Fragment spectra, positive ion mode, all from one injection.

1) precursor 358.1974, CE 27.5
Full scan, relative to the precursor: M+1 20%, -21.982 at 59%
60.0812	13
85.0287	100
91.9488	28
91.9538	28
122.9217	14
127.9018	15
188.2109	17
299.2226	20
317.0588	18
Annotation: By mass alone: 85.0287 C4H5O2+, 60.0812 C3H10N+. It comes off at 1.9 min.

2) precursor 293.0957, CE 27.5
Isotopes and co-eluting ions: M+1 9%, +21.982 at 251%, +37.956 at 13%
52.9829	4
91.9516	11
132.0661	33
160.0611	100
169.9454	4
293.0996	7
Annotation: Ion formula probably C10H17N2O8+. Confidence 0.69. It comes off at 2.0 min.
Peak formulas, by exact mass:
293.0996 = precursor
160.0611 = C6H10NO4+
132.0661 = C5H10NO3+
Structure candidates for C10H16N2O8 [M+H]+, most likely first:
EDTA, O=C(O)CN(CCN(CC(=O)O)CC(=O)O)CC(=O)O, p=21%
EDDS, O=C(O)CC(NCCNC(CC(=O)O)C(=O)O)C(=O)O, p=4%
not listed, p=75%

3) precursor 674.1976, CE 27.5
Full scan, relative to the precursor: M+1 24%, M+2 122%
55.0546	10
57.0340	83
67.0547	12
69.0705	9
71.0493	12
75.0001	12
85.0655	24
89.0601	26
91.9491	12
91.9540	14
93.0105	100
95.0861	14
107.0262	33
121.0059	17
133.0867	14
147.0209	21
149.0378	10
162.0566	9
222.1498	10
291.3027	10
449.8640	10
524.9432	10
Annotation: By mass alone: 95.0861 C7H11+, 89.0601 C4H9O2+, 69.0705 C5H9+, 67.0547 C5H7+, 57.0340 C3H5O+, 55.0546 C4H7+. It comes off at 1.9 min.

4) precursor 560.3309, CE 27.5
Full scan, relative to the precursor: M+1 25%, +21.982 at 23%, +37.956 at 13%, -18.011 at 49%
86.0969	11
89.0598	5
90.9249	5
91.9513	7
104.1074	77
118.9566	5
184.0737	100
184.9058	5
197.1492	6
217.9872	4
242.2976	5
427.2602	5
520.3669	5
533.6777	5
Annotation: Ion C28H51NO8P+, likely [M+H]+ of C28H50NO8P; structure open. Likely class: Glycerophospholipids. Confidence 0.95. It comes off at 1.8 min.
Peak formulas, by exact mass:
427.2602 = C23H40O5P+
217.9872 = C6H5NO6P+
184.0737 = C5H15NO4P+
104.1074 = C5H14NO+
86.0969 = C5H12N+

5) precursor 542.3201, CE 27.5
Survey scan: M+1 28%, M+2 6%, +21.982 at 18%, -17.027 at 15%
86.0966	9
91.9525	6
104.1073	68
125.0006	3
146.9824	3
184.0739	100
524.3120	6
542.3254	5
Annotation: Likely the lipid LPC 20:5 (C28H48NO7P, [M+H]+). Confidence 0.82. It comes off at 2.2 min.
Peak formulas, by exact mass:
542.3254 = precursor
524.3120 = C28H47NO6P+
184.0739 = C5H15NO4P+
104.1073 = C5H14NO+
86.0966 = C5H12N+

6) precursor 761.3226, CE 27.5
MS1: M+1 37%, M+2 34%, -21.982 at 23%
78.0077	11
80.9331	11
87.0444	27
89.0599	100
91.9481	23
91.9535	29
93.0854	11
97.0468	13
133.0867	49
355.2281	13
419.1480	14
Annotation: By mass alone: 89.0599 C4H9O2+, 87.0444 C4H7O2+. It comes off at 1.7 min.

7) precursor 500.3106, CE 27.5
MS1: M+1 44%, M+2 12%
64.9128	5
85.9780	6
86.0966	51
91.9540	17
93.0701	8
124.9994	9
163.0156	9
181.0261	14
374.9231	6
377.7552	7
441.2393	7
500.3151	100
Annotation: Precursor loses C3H9N to 441.2393. By mass alone: 93.0701 C7H9+, 86.0966 C5H12N+. It comes off at 2.3 min.

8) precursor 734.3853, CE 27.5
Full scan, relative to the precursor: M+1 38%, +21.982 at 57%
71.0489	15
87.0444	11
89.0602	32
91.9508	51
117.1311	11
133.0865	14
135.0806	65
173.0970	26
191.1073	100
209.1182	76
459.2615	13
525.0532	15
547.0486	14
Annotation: By mass alone: 89.0602 C4H9O2+, 87.0444 C4H7O2+. It comes off at 1.8 min.

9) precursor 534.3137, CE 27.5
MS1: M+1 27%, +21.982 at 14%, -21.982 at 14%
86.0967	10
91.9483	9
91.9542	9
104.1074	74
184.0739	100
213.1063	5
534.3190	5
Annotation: Likely the lipid PC 18:2 (C26H48NO8P, [M+H]+). A better scan would help confirm this. Confidence 0.77. It comes off at 1.9 min.
Peak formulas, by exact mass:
534.3190 = precursor
184.0739 = C5H15NO4P+
104.1074 = C5H14NO+
86.0967 = C5H12N+

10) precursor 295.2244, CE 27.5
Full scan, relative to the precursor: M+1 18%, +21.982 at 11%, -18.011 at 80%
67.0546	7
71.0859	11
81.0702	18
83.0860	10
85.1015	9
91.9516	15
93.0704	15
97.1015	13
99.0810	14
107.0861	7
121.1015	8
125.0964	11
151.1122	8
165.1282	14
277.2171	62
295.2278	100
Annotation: Ion formula probably C18H31O3+. Confidence 0.70. It comes off at 2.0 min.
Peak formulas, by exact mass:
295.2278 = precursor
277.2171 = C18H29O2+
165.1282 = C11H17O+
151.1122 = C10H15O+
125.0964 = C8H13O+
121.1015 = C9H13+
107.0861 = C8H11+
99.0810 = C6H11O+
97.1015 = C7H13+
93.0704 = C7H9+
85.1015 = C6H13+
83.0860 = C6H11+
81.0702 = C6H9+
71.0859 = C5H11+
67.0546 = C5H7+

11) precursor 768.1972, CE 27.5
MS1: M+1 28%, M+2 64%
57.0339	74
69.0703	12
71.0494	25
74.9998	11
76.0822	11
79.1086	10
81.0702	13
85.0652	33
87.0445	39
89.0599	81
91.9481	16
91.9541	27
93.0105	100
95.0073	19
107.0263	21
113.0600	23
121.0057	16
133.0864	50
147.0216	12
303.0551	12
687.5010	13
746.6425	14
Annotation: By mass alone: 89.0599 C4H9O2+, 87.0445 C4H7O2+, 81.0702 C6H9+, 69.0703 C5H9+, 57.0339 C3H5O+. It comes off at 2.0 min.

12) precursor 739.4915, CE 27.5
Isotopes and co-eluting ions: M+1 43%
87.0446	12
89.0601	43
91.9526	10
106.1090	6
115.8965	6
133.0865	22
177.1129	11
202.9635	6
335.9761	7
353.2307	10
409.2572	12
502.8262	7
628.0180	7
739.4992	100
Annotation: By mass alone: 89.0601 C4H9O2+, 87.0446 C4H7O2+. It comes off at 2.1 min.

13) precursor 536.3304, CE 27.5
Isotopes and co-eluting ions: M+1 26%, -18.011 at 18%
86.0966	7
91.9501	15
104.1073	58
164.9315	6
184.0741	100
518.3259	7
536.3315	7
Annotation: Tentatively the lipid LPC 18:2;O (C26H50NO8P, [M+H]+). Confidence 0.94. It comes off at 1.8 min.
Peak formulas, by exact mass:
536.3315 = precursor
518.3259 = C26H49NO7P+
184.0741 = C5H15NO4P+
104.1073 = C5H14NO+
86.0966 = C5H12N+

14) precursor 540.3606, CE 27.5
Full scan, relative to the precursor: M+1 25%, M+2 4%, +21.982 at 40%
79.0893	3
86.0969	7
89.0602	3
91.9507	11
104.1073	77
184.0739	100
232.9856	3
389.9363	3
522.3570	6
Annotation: Tentatively the lipid LPC 18:0;O (C26H54NO8P, [M+H]+). Confidence 0.84. It comes off at 1.9 min.
Peak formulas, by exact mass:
522.3570 = C26H53NO7P+
184.0739 = C5H15NO4P+
104.1073 = C5H14NO+
86.0969 = C5H12N+

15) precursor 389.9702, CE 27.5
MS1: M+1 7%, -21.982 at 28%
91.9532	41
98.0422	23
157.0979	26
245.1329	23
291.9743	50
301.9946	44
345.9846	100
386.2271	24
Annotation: Likely inorganic or metal-containing ion. Confidence 0.80. It comes off at 2.0 min.

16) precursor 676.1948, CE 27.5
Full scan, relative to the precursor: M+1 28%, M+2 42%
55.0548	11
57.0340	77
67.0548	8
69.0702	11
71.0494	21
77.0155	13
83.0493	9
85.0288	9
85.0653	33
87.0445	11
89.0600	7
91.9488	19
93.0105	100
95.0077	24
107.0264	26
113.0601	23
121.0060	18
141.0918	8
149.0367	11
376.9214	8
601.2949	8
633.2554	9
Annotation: By mass alone: 89.0600 C4H9O2+, 87.0445 C4H7O2+, 85.0288 C4H5O2+, 69.0702 C5H9+, 67.0548 C5H7+, 57.0340 C3H5O+, 55.0548 C4H7+. It comes off at 1.9 min.

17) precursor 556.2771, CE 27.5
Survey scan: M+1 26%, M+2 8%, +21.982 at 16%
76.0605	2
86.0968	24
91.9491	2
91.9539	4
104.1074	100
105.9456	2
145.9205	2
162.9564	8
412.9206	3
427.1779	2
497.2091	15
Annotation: Likely the lipid LPC 18:3 (C26H48NO7P, [M+K]+). Confidence 0.73. It comes off at 2.3 min.
Peak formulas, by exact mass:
497.2091 = C23H39KO7P+
162.9564 = C2H5KO4P+
104.1074 = C5H14NO+
86.0968 = C5H12N+

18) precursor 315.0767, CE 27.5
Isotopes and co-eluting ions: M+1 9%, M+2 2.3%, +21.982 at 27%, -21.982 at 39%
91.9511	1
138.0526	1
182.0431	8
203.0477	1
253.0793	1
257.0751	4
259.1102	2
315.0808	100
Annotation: Likely EDTA, O=C(O)CN(CCN(CC(=O)O)CC(=O)O)CC(=O)O (C10H16N2O8, [M+Na]+). Confidence 0.71. It comes off at 1.9 min.
Peak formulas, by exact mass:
315.0808 = precursor
257.0751 = C8H14N2NaO6+
253.0793 = C9H14N2NaO5+
182.0431 = C6H9NNaO4+
138.0526 = C5H9NNaO2+
Structure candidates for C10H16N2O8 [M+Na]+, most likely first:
EDTA, O=C(O)CN(CCN(CC(=O)O)CC(=O)O)CC(=O)O, p=71%
not listed, p=29%

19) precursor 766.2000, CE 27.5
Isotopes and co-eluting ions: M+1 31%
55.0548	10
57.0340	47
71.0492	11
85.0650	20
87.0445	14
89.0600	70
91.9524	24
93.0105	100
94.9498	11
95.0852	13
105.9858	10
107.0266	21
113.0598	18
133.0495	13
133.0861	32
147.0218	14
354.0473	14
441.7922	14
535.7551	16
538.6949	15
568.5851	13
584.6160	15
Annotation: By mass alone: 89.0600 C4H9O2+, 87.0445 C4H7O2+, 57.0340 C3H5O+, 55.0548 C4H7+. It comes off at 2.0 min.

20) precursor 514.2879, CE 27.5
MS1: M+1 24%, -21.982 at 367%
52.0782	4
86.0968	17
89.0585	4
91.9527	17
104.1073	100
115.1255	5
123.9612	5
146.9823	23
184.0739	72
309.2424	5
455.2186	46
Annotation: Tentatively the lipid LPC 16:2 (C24H46NO7P, [M+Na]+). Confidence 0.59. It comes off at 2.1 min.
Peak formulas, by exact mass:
455.2186 = C21H37NaO7P+
146.9823 = C2H5NaO4P+
104.1073 = C5H14NO+
86.0968 = C5H12N+

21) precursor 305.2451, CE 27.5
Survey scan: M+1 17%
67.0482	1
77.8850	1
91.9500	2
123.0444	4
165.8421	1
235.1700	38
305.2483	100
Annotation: Ion formula probably C20H33O2+. Confidence 0.78. It comes off at 2.2 min.
Peak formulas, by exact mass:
305.2483 = precursor
235.1700 = C15H23O2+
123.0444 = C7H7O2+

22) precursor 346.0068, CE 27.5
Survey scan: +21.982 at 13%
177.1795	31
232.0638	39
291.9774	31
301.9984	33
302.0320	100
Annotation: Likely inorganic or metal-containing ion. A better scan would help confirm this. Confidence 0.78. It comes off at 2.0 min.

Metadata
Sample origin: Mus musculus
Mass spectrometer: Thermo Q Exactive Orbitrap
Medium: high-fat diet
Material: blood plasma
Treatment: vehicle
Run details: diet: HFD; chromatography: Reversed phase; Thermo Acclaim C30 (150 x 2.1mm,3um)
Dataset: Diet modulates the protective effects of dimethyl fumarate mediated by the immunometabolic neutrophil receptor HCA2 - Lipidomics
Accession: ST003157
